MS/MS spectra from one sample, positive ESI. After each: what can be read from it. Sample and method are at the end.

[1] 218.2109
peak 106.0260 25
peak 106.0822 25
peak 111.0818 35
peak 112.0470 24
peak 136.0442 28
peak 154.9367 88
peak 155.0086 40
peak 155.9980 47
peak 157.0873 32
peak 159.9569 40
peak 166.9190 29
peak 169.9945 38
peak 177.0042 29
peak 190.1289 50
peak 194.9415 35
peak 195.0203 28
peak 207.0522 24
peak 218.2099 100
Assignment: Ion formula probably C12H28NO2+. A better scan would help confirm this. Eluted at 3.0 min.

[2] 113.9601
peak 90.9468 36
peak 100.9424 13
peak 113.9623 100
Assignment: Reads as inorganic or metal-containing ion. A better scan would help confirm this. (p = 0.78). Eluted at 6.2 min.

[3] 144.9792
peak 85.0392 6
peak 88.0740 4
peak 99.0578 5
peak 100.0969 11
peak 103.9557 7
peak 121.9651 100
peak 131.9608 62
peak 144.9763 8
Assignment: Reads as inorganic or metal-containing ion. (p = 0.80). Eluted at 8.2 min.

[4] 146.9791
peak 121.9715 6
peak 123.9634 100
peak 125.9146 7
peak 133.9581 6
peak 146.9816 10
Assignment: Reads as inorganic or metal-containing ion. A better scan would help confirm this. (p = 0.78). Eluted at 8.6 min.

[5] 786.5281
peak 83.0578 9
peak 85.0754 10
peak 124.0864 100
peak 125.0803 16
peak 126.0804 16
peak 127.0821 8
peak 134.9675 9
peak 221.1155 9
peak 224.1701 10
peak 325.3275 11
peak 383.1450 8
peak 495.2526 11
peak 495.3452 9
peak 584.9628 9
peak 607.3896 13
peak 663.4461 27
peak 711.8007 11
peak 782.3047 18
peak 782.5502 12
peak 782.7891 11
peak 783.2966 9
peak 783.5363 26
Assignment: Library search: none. No formula scored well. Eluted at 10.1 min.

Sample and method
Sample metadata: blank or medium control
